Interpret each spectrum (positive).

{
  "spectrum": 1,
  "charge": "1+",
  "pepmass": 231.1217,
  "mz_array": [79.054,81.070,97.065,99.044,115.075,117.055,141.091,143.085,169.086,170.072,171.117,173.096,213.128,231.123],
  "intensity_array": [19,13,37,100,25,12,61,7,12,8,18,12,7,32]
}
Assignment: Best ion formula, uncertain: C11H19O5+. This ion alone may not settle the call. Observed at 2.7 min.
Peaks:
79.054: C6H7+
81.070: C6H9+
97.065: C6H9O+
99.044: C5H7O2+
115.075: C6H11O2+
117.055: C5H9O3+
141.091: C8H13O2+ loss of C3H6O3
169.086: C9H13O3+ loss of C2H6O2
231.123: C11H19O5+ (precursor)

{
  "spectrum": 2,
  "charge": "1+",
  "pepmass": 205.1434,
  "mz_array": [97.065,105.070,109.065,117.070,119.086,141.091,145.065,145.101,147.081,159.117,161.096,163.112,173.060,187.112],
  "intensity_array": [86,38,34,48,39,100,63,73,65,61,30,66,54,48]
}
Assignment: Likely formula C10H20O4 ([M+H]+, ion C10H21O4+). Observed at 2.7 min.

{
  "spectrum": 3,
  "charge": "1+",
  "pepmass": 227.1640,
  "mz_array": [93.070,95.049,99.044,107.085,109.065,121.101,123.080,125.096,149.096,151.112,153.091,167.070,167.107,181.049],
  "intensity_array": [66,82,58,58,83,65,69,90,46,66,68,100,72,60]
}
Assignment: Likely formula C13H22O3 ([M+H]+, ion C13H23O3+). Observed at 2.7 min.
Chance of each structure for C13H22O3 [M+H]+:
CC1=CC(O)CC(C)(C)C1(O)C=CC(C)O: 0.10
other: 0.90
Peaks:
93.070: C7H9+
95.049: C6H7O+
99.044: C5H7O2+
107.085: C8H11+
109.065: C7H9O+
121.101: C9H13+
123.080: C8H11O+
125.096: C8H13O+
149.096: C10H13O+ loss of C3H10O2
151.112: C10H15O+ loss of C3H8O2
153.091: C9H13O2+ loss of C4H10O
167.107: C10H15O2+ loss of C3H8O

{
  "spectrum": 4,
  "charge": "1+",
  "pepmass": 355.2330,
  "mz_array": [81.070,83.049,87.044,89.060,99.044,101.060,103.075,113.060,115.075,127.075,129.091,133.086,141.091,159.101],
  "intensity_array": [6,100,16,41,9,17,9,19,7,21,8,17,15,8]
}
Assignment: Likely formula C16H34O8 ([M+H]+, ion C16H35O8+). Likely class: Organooxygen compounds. A better scan would help confirm this. Observed at 2.8 min.
Chance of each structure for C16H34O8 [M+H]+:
CCC(CO)(COCCOCCO)COCCOCCOCCO (in silico): 0.12
other: 0.88
Peaks:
81.070: C6H9+
83.049: C5H7O+
87.044: C4H7O2+
89.060: C4H9O2+
99.044: C5H7O2+
101.060: C5H9O2+
103.075: C5H11O2+
113.060: C6H9O2+
115.075: C6H11O2+
127.075: C7H11O2+
129.091: C7H13O2+
133.086: C6H13O3+
141.091: C8H13O2+
159.101: C8H15O3+

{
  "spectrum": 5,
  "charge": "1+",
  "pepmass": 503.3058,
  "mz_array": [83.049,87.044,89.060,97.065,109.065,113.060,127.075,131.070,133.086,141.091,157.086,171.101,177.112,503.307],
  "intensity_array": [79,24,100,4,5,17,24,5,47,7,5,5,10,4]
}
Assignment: Likely undecaethylene glycol, OCCOCCOCCOCCOCCOCCOCCOCCOCCOCCOCCO or a close isomer (C22H46O12, [M+H]+). Likely class: Organooxygen compounds. Observed at 2.8 min.
Chance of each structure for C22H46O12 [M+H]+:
undecaethylene glycol, OCCOCCOCCOCCOCCOCCOCCOCCOCCOCCOCCO: 0.46
other: 0.54
Peaks:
83.049: C5H7O+
87.044: C4H7O2+
89.060: C4H9O2+
97.065: C6H9O+
109.065: C7H9O+
113.060: C6H9O2+
127.075: C7H11O2+
131.070: C6H11O3+
133.086: C6H13O3+
141.091: C8H13O2+
157.086: C8H13O3+
171.101: C9H15O3+
177.112: C8H17O4+
503.307: C22H47O12+ (precursor)

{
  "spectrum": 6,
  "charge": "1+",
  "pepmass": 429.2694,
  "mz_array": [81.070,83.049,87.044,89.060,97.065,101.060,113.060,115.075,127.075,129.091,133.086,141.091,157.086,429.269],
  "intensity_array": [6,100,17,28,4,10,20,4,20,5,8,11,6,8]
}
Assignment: Likely formula C19H40O10 ([M+H]+, ion C19H41O10+). Observed at 2.8 min.
Peaks:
81.070: C6H9+
83.049: C5H7O+
87.044: C4H7O2+
89.060: C4H9O2+
97.065: C6H9O+
101.060: C5H9O2+
113.060: C6H9O2+
115.075: C6H11O2+
127.075: C7H11O2+
129.091: C7H13O2+
133.086: C6H13O3+
141.091: C8H13O2+
157.086: C8H13O3+
429.269: C19H41O10+ (precursor)

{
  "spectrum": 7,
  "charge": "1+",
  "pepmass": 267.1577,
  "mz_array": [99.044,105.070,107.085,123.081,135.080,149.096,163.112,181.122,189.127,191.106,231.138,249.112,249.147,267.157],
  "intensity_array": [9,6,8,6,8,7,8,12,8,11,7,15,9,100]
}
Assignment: Best ion formula, uncertain: C13H24NaO4+. This spectrum alone may not be enough to confirm it. Observed at 2.8 min.
Chance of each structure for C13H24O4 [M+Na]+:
Brassylic acid, O=C(O)CCCCCCCCCCCC(=O)O: 0.19
CC(C)C(O)C1(C)CCC(C(=O)O)C(C)(C)O1: 0.03
other: 0.78
Peaks:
99.044: C5H7O2+
105.070: C8H9+
107.085: C8H11+
123.081: C8H11O+
135.080: C9H11O+
149.096: C10H13O+
163.112: C11H15O+
181.122: C11H17O2+ loss of C2H7NaO2
189.127: C13H17O+ loss of H7NaO3
267.157: C13H24NaO4+ (precursor)

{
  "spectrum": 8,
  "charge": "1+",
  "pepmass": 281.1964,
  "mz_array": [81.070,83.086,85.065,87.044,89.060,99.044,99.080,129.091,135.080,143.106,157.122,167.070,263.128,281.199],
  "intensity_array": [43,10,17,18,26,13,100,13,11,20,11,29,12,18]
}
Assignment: Likely formula C13H28O6 ([M+H]+, ion C13H29O6+). A better scan would help confirm this. Observed at 2.8 min.
Peaks:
81.070: C6H9+
83.086: C6H11+
85.065: C5H9O+
87.044: C4H7O2+
89.060: C4H9O2+
99.044: C5H7O2+
99.080: C6H11O+
129.091: C7H13O2+
135.080: C9H11O+
143.106: C8H15O2+
281.199: C13H29O6+ (precursor)

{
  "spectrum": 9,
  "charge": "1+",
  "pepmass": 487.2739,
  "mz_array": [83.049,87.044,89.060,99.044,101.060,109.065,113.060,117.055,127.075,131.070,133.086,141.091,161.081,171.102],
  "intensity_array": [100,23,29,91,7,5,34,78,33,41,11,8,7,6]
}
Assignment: Candidate ion formulas, none certain: C21H43O12+ (score 0.66, explains 100%). The first would be C21H42O12 as [M+H]+. If C21H43O12+: fragment formulas: 171.102 C9H15O3+, 161.081 C7H13O4+, 141.091 C8H13O2+, 133.086 C6H13O3+, 131.070 C6H11O3+, 127.075 C7H11O2+, 117.055 C5H9O3+, 113.060 C6H9O2+, 109.065 C7H9O+, 101.060 C5H9O2+, 99.044 C5H7O2+, 89.060 C4H9O2+, 87.044 C4H7O2+, 83.049 C5H7O+. Observed at 2.8 min.

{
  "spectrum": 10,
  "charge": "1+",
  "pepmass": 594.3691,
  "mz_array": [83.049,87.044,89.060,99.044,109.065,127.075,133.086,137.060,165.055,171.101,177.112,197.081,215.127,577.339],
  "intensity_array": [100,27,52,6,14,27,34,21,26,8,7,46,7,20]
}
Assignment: Best ion formula, uncertain: C25H56NO14+. This ion alone may not settle the call. Observed at 2.8 min.
Peaks:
83.049: C5H7O+
87.044: C4H7O2+
89.060: C4H9O2+
99.044: C5H7O2+
109.065: C7H9O+
127.075: C7H11O2+
133.086: C6H13O3+
137.060: C8H9O2+
165.055: C9H9O3+
171.101: C9H15O3+
177.112: C8H17O4+
197.081: C10H13O4+
215.127: C11H19O4+

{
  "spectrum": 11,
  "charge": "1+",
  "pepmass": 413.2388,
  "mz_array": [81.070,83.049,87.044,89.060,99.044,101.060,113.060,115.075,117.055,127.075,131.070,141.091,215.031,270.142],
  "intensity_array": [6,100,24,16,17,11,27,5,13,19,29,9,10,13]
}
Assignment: Candidate ion formulas, none certain: C18H37O10+ (score 0.84, explains 85%); C19H33N4O6+ (score 0.13, explains 88%). The first would be C18H36O10 as [M+H]+. If C18H37O10+: peaks explained: 141.091 C8H13O2+, 131.070 C6H11O3+, 127.075 C7H11O2+, 117.055 C5H9O3+, 115.075 C6H11O2+, 113.060 C6H9O2+, 101.060 C5H9O2+, 99.044 C5H7O2+, 89.060 C4H9O2+, 87.044 C4H7O2+, 83.049 C5H7O+, 81.070 C6H9+. Observed at 2.8 min.

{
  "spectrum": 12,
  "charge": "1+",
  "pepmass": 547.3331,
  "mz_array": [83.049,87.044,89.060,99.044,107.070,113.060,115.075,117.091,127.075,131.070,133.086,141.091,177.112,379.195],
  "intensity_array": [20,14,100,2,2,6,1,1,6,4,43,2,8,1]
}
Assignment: [M+H]+ of C24H50O13, probably dodecaethylene glycol, OCCOCCOCCOCCOCCOCCOCCOCCOCCOCCOCCOCCO. Observed at 2.9 min.
Chance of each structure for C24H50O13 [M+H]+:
dodecaethylene glycol, OCCOCCOCCOCCOCCOCCOCCOCCOCCOCCOCCOCCO: 0.82
other: 0.18
Peaks:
83.049: C5H7O+
87.044: C4H7O2+
89.060: C4H9O2+ (*CCOCCO)
113.060: C6H9O2+
127.075: C7H11O2+
133.086: C6H13O3+ (*CCOCCOCCO)
177.112: C8H17O4+ (*CCOCCOCCOCCO)

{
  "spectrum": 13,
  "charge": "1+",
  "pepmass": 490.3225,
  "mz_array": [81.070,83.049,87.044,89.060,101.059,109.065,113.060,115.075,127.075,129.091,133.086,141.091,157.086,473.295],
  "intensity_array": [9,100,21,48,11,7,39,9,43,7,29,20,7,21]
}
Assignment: Best ion formula, uncertain: C21H48NO11+. Observed at 2.9 min.
Peaks:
81.070: C6H9+
83.049: C5H7O+
87.044: C4H7O2+
89.060: C4H9O2+
101.059: C5H9O2+
109.065: C7H9O+
113.060: C6H9O2+
115.075: C6H11O2+
127.075: C7H11O2+
129.091: C7H13O2+
133.086: C6H13O3+
141.091: C8H13O2+
157.086: C8H13O3+
473.295: C21H45O11+ loss of NH3

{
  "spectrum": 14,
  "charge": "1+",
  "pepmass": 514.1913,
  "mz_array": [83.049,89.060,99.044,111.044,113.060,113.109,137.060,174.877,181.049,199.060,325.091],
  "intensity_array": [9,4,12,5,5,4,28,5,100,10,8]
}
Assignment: Tentatively COc1cc(CO)ccc1OC1OC(COC(=O)c2cc(OC)c(O)c(OC)c2)C(O)C(O)C1O or a related isomer (C23H28O12, [M+NH4]+). Likely class: Tannins. Observed at 2.9 min.
Chance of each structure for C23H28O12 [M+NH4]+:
COc1cc(CO)ccc1OC1OC(COC(=O)c2cc(OC)c(O)c(OC)c2)C(O)C(O)C1O: 0.54
other: 0.46
Peaks:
83.049: C5H7O+
99.044: C5H7O2+
111.044: C6H7O2+
113.060: C6H9O2+
137.060: C8H9O2+
181.049: C9H9O4+
199.060: C9H11O5+
325.091: C15H17O8+

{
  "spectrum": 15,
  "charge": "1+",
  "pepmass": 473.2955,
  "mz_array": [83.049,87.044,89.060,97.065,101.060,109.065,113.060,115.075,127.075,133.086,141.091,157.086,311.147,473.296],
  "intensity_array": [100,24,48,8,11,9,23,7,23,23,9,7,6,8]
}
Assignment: [M+H]+ of C21H44O11; best candidate, uncertain: COCCOCCOCCOCCOCCOCCOCCOCCOCCOCCO. A better scan would help confirm this. Observed at 2.9 min.
Chance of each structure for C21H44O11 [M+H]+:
COCCOCCOCCOCCOCCOCCOCCOCCOCCOCCO: 0.54
other: 0.46
Peaks:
83.049: C5H7O+
87.044: C4H7O2+
89.060: C4H9O2+
97.065: C6H9O+
101.060: C5H9O2+
109.065: C7H9O+
113.060: C6H9O2+
115.075: C6H11O2+
127.075: C7H11O2+
133.086: C6H13O3+
141.091: C8H13O2+
157.086: C8H13O3+
473.296: C21H45O11+ (precursor)

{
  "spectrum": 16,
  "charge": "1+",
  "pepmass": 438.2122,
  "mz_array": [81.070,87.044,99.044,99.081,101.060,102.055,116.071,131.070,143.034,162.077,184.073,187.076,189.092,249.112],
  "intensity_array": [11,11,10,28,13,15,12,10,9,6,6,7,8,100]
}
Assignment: [M+NH4]+ of C22H28O8; best candidate, uncertain: Lyoniresinol, COc1cc(C2c3c(cc(OC)c(O)c3OC)CC(CO)C2CO)cc(OC)c1O. Observed at 2.9 min.
Chance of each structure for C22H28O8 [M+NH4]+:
Lyoniresinol, COc1cc(C2c3c(cc(OC)c(O)c3OC)CC(CO)C2CO)cc(OC)c1O: 0.65
COc1cc(C2c3c(cc(OC)c(OC)c3O)CC(CO)C2CO)cc(OC)c1O: 0.03
COc1cc(C2c3c(cc(OC)c(O)c3OC)CC(CO)C2CO)cc(CO)c1O: 0.03
other: 0.29
Peaks:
81.070: C6H9+
87.044: C4H7O2+
99.044: C5H7O2+
99.081: C6H11O+
101.060: C5H9O2+
131.070: C6H11O3+
143.034: C6H7O4+
162.077: C6H12NO4+
187.076: C12H11O2+
189.092: C12H13O2+
249.112: C14H17O4+

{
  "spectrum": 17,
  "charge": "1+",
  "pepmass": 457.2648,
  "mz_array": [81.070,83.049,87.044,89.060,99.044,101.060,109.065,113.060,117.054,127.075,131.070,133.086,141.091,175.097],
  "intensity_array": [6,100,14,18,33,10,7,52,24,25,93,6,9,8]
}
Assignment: Best ion formula, uncertain: C20H41O11+. Observed at 2.9 min.
Peaks:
81.070: C6H9+
83.049: C5H7O+
87.044: C4H7O2+
89.060: C4H9O2+
99.044: C5H7O2+
101.060: C5H9O2+
109.065: C7H9O+
113.060: C6H9O2+
117.054: C5H9O3+
127.075: C7H11O2+
131.070: C6H11O3+
133.086: C6H13O3+
141.091: C8H13O2+
175.097: C8H15O4+

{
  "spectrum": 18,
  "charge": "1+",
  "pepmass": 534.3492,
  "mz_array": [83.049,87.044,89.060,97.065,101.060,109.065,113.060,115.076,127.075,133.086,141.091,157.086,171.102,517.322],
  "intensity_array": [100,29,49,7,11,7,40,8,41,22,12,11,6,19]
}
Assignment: [M+NH4]+ of C23H48O12; best candidate, uncertain: COCCOCCOCCOCCOCCOCCOCCOCCOCCOCCOCCO. Likely class: Organooxygen compounds. A better scan would help confirm this. Observed at 3.0 min.
Chance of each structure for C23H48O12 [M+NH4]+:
COCCOCCOCCOCCOCCOCCOCCOCCOCCOCCOCCO: 0.67
other: 0.33
Peaks:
83.049: C5H7O+
87.044: C4H7O2+
89.060: C4H9O2+
97.065: C6H9O+
101.060: C5H9O2+
109.065: C7H9O+
113.060: C6H9O2+
115.076: C6H11O2+
127.075: C7H11O2+
133.086: C6H13O3+
141.091: C8H13O2+
157.086: C8H13O3+
171.102: C9H15O3+
517.322: C23H49O12+ loss of NH3

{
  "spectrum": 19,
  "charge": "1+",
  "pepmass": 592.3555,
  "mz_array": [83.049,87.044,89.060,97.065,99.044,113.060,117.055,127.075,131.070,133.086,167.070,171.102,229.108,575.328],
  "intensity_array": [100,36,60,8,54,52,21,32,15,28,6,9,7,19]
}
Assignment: Likely formula C25H50O14 ([M+NH4]+, ion C25H54NO14+). Likely class: Carboxylic acids and derivatives. A better scan would help confirm this. Observed at 3.0 min.
Chance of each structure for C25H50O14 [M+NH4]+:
O=C(O)CCOCCOCCOCCOCCOCCOCCOCCOCCOCCOCCOCCO: 0.09
O=COCCOCCOCCOCCOCCOCCOCCOCCOCCOCCOCCOCCO (in silico): 0.08
COC(=O)COCCOCCOCCOCCOCCOCCOCCOCCOCCOCCOCCO: 0.06
other: 0.77
Peaks:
83.049: C5H7O+
87.044: C4H7O2+
89.060: C4H9O2+
97.065: C6H9O+
99.044: C5H7O2+
113.060: C6H9O2+
117.055: C5H9O3+
127.075: C7H11O2+
131.070: C6H11O3+
133.086: C6H13O3+
167.070: C9H11O3+
171.102: C9H15O3+
575.328: C25H51O14+ loss of NH3

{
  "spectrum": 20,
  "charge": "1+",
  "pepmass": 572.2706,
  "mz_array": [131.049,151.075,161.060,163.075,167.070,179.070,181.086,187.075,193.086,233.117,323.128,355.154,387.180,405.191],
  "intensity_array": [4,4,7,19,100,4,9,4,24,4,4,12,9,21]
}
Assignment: Tentatively Ssioriside, COc1cc(CC(CO)C(COC2OCC(O)C(O)C2O)Cc2cc(OC)c(O)c(OC)c2)cc(OC)c1O or a related isomer (C27H38O12, [M+NH4]+). Likely class: Lignan glycosides. Observed at 3.0 min.
Chance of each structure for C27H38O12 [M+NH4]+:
Ssioriside, COc1cc(CC(CO)C(COC2OCC(O)C(O)C2O)Cc2cc(OC)c(O)c(OC)c2)cc(OC)c1O: 0.69
other: 0.31
Peaks:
131.049: C9H7O+
161.060: C10H9O2+
163.075: C10H11O2+
167.070: C9H11O3+
181.086: C10H13O3+
193.086: C11H13O3+
233.117: C14H17O3+
405.191: C22H29O7+

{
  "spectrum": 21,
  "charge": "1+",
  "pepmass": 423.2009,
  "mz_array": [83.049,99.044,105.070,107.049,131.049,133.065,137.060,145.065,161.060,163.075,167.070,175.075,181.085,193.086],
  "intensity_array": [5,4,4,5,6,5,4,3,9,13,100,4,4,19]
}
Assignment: [M+H]+ of C22H30O8; best candidate, uncertain: 5,5'-Dimethoxysecoisolariciresinol, COc1cc(CC(CO)C(CO)Cc2cc(OC)c(O)c(OC)c2)cc(OC)c1O. Likely class: Dibenzylbutane lignans. Observed at 3.0 min.
Chance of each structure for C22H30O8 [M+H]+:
5,5'-Dimethoxysecoisolariciresinol, COc1cc(CC(CO)C(CO)Cc2cc(OC)c(O)c(OC)c2)cc(OC)c1O: 0.55
COc1cc(CC(O)C(O)CC(O)CCc2cc(OC)c(O)c(OC)c2)ccc1O: 0.04
other: 0.41
Peaks:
83.049: C5H7O+
107.049: C7H7O+
131.049: C9H7O+
133.065: C9H9O+
137.060: C8H9O2+
161.060: C10H9O2+
163.075: C10H11O2+
167.070: C9H11O3+
181.085: C10H13O3+
193.086: C11H13O3+

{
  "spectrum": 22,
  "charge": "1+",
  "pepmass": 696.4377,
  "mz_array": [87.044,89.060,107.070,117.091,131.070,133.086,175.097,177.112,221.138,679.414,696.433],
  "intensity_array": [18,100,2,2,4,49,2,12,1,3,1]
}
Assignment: [M+NH4]+ of C30H62O16, probably HO-PEG15-OH, OCCOCCOCCOCCOCCOCCOCCOCCOCCOCCOCCOCCOCCOCCOCCO. Likely class: Organooxygen compounds. Observed at 3.0 min.
Chance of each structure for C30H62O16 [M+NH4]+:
HO-PEG15-OH, OCCOCCOCCOCCOCCOCCOCCOCCOCCOCCOCCOCCOCCOCCOCCO: 0.89
other: 0.11
Peaks:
87.044: C4H7O2+
89.060: C4H9O2+ (*CCOCCO)
131.070: C6H11O3+
133.086: C6H13O3+ (*CCOCCOCCO)
177.112: C8H17O4+ (*CCOCCOCCOCCO)
696.433: C30H66NO16+ (precursor)

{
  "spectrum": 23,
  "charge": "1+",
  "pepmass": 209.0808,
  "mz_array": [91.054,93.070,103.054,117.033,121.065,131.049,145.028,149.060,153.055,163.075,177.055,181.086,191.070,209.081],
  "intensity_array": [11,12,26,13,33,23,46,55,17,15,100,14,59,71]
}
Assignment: [M+H]+ of C11H12O4; best candidate, uncertain: Sinapaldehyde, COc1cc(C=CC=O)cc(OC)c1O. Observed at 3.1 min.
Chance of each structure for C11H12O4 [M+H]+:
Sinapaldehyde, COc1cc(C=CC=O)cc(OC)c1O: 0.64
6,8-dimethoxy-2H-chromen-7-ol, COc1cc2c(c(OC)c1O)OCC=C2: 0.05
C=CCC1=CC(=O)C(OC)=C(OC)C1=O (in silico): 0.03
other: 0.28
Peaks:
91.054: C7H7+
93.070: C7H9+
103.054: C8H7+
117.033: C8H5O+ loss of C3H8O3
121.065: C8H9O+ loss of C3H4O3
131.049: C9H7O+ loss of C2H6O3
145.028: C9H5O2+ loss of C2H8O2
149.060: C9H9O2+ loss of C2H4O2
153.055: C8H9O3+ loss of C3H4O
163.075: C10H11O2+ loss of CH2O2
177.055: C10H9O3+ loss of CH4O
181.086: C10H13O3+ loss of CO
191.070: C11H11O3+ loss of H2O
209.081: C11H13O4+ (precursor)

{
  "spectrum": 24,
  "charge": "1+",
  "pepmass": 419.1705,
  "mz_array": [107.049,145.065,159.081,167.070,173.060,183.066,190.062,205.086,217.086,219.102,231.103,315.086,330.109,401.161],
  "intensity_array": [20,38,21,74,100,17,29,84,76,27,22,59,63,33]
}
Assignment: Likely syringaresinol, COc1cc(C2OCC3C(c4cc(OC)c(O)c(OC)c4)OCC23)cc(OC)c1O or a close isomer (C22H26O8, [M+H]+). Observed at 3.1 min.
Chance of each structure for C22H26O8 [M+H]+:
syringaresinol, COc1cc(C2OCC3C(c4cc(OC)c(O)c(OC)c4)OCC23)cc(OC)c1O: 0.47
COc1cc(O)cc(OC)c1C1OCC2C(c3c(OC)cc(O)cc3OC)OCC12: 0.04
other: 0.49
Peaks:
107.049: C7H7O+
145.065: C10H9O+
159.081: C11H11O+
167.070: C9H11O3+
173.060: C11H9O2+
183.066: C9H11O4+
190.062: C11H10O3+•
205.086: C12H13O3+
217.086: C13H13O3+
219.102: C13H15O3+
315.086: C17H15O6+
330.109: C18H18O6+•

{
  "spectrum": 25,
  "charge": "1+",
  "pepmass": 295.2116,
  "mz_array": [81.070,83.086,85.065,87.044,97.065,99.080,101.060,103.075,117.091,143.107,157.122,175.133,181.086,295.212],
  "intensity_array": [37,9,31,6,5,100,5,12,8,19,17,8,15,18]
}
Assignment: Likely formula C14H30O6 ([M+H]+, ion C14H31O6+). A better scan would help confirm this. Observed at 3.1 min.
Peaks:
81.070: C6H9+
83.086: C6H11+
85.065: C5H9O+
87.044: C4H7O2+
97.065: C6H9O+
99.080: C6H11O+
101.060: C5H9O2+
103.075: C5H11O2+
117.091: C6H13O2+
143.107: C8H15O2+
157.122: C9H17O2+
175.133: C9H19O3+
295.212: C14H31O6+ (precursor)

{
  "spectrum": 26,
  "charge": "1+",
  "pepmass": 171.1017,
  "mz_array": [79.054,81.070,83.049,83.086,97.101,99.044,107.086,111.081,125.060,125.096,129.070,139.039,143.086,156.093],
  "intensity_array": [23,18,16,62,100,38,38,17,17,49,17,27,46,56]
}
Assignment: Likely formula C9H14O3 ([M+H]+, ion C9H15O3+). Observed at 3.1 min.
Peaks:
79.054: C6H7+ loss of C3H8O3
81.070: C6H9+ loss of C3H6O3
83.049: C5H7O+ loss of C4H8O2
83.086: C6H11+ loss of C3H4O3
97.101: C7H13+ loss of C2H2O3
99.044: C5H7O2+ loss of C4H8O
107.086: C8H11+ loss of CH2O2 + H2O
111.081: C7H11O+ loss of C2H4O2
125.060: C7H9O2+ loss of C2H6O
125.096: C8H13O+ loss of CH2O2

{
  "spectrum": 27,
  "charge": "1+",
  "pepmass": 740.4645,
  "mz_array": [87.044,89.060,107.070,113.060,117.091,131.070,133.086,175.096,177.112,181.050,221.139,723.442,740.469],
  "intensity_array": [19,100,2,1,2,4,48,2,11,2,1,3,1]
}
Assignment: [M+NH4]+ of C32H66O17, probably HO-PEG16-OH, OCCOCCOCCOCCOCCOCCOCCOCCOCCOCCOCCOCCOCCOCCOCCOCCO. Likely class: Organooxygen compounds. Observed at 3.1 min.
Chance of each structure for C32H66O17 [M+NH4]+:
HO-PEG16-OH, OCCOCCOCCOCCOCCOCCOCCOCCOCCOCCOCCOCCOCCOCCOCCOCCO: 0.84
other: 0.16
Peaks:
87.044: C4H7O2+
89.060: C4H9O2+ (*CCOCCO)
131.070: C6H11O3+
133.086: C6H13O3+ (*CCOCCOCCO)
177.112: C8H17O4+ (*CCOCCOCCOCCO)
740.469: C32H70NO17+ (precursor)

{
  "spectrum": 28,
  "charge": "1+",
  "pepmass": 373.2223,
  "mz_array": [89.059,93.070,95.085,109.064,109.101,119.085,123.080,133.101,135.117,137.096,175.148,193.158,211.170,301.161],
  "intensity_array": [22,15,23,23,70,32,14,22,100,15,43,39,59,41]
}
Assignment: Likely formula C19H32O7 ([M+H]+, ion C19H33O7+). Likely class: Fatty Acyls. Observed at 3.1 min.
Chance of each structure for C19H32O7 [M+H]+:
CC1=CC(=O)CC(C)(C)C1CCC(C)OC1OC(CO)C(O)C(O)C1O: 0.12
other: 0.88
Peaks:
89.059: C4H9O2+
93.070: C7H9+
95.085: C7H11+
109.064: C7H9O+
109.101: C8H13+
119.085: C9H11+
123.080: C8H11O+
133.101: C10H13+
135.117: C10H15+
137.096: C9H13O+
175.148: C13H19+
193.158: C13H21O+
211.170: C13H23O2+

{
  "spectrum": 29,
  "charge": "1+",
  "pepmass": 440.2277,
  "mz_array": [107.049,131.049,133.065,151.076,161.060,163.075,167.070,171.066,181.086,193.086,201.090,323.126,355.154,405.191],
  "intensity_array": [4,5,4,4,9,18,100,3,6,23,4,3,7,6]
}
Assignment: [M+NH4]+ of C22H30O8; best candidate, uncertain: 5,5'-Dimethoxysecoisolariciresinol, COc1cc(CC(CO)C(CO)Cc2cc(OC)c(O)c(OC)c2)cc(OC)c1O. Likely class: Dibenzylbutane lignans. Observed at 3.1 min.
Chance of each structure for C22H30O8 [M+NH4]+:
5,5'-Dimethoxysecoisolariciresinol, COc1cc(CC(CO)C(CO)Cc2cc(OC)c(O)c(OC)c2)cc(OC)c1O: 0.54
other: 0.46
Peaks:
107.049: C7H7O+
131.049: C9H7O+
133.065: C9H9O+
161.060: C10H9O2+
163.075: C10H11O2+
167.070: C9H11O3+
181.086: C10H13O3+
193.086: C11H13O3+
201.090: C13H13O2+
355.154: C21H23O5+ loss of CH11NO3
405.191: C22H29O7+ loss of H2O + NH3

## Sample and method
Species named by the depositors: Homo sapiens
Mass spectrometer: Q Exactive
Sample: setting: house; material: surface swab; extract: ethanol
Dataset: Homechem LCMS data
MassIVE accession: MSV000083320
